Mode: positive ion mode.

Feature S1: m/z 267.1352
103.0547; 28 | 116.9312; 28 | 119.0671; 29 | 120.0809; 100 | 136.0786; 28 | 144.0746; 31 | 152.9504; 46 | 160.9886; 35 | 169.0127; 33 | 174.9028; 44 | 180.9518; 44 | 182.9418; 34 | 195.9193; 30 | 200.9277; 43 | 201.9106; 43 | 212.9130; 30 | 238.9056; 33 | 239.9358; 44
Best ion formula, uncertain: C13H19N2O4+. This scan alone may not settle the call. Much of the strong signal is not assigned to this ion. Elutes at 85 s.

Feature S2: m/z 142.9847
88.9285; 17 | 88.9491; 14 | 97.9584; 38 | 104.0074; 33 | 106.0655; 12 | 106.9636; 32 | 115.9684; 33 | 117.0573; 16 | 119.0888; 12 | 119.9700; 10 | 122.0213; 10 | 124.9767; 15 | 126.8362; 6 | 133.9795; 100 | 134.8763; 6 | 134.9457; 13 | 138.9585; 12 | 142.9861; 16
Mass differences fit 2 H2O to 106.9636. The ion is C2H7O3S2+. This scan alone may not settle the call. Much of the strong signal is not assigned to this ion. Elutes at 89 s.

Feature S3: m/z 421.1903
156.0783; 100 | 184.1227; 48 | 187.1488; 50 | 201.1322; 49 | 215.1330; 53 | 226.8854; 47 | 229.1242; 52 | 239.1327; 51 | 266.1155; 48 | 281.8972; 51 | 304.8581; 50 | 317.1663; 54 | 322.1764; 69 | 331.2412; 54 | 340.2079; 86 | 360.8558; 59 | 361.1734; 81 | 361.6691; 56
Best ion formula, uncertain: C23H25N4O4+. Much of the strong signal is not assigned to this ion. Elutes at 81 s.

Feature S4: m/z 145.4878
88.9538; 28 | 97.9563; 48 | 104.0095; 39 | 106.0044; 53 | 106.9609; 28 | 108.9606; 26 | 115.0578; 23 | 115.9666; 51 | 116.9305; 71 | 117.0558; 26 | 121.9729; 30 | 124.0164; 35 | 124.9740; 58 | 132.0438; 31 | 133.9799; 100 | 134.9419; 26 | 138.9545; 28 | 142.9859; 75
Unassigned. Elutes at 86 s.

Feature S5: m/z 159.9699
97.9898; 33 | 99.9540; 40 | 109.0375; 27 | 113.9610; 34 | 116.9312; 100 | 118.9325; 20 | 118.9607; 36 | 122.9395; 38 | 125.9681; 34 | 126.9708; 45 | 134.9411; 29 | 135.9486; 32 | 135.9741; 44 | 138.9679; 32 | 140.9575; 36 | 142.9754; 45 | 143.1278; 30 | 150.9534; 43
Reads as inorganic or metal-containing ion. (p = 0.65). Elutes at 79 s.

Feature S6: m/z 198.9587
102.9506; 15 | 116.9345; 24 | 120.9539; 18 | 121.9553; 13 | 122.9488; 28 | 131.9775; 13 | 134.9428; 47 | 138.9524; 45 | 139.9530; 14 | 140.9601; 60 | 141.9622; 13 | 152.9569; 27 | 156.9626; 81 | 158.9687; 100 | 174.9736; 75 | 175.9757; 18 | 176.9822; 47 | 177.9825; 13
Reads as inorganic or metal-containing ion. (p = 0.80). Elutes at 83 s.

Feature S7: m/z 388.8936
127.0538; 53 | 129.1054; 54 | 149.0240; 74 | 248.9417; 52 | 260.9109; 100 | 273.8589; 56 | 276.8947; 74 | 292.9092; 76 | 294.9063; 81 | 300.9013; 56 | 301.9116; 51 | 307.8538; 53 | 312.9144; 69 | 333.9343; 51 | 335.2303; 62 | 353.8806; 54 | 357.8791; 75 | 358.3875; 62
Reads as inorganic or metal-containing ion. (p = 0.65). Elutes at 84 s.

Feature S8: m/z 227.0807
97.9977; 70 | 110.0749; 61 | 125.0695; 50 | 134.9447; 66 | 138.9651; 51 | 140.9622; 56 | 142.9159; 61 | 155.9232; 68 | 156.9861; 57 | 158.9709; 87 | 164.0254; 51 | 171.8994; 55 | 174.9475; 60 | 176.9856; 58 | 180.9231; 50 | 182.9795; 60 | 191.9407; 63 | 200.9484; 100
The ion is C11H12N2NaO2+. This ion alone may not settle the call. Much of the strong signal is not assigned to this ion. Elutes at 87 s.

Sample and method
Species: Homo sapiens
Acquired on: maXis
Preparation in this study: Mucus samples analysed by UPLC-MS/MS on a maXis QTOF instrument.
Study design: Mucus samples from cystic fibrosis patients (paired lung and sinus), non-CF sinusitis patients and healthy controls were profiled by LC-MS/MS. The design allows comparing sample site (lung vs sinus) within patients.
Material: sinus mucus
Title: CF sinusitis samples
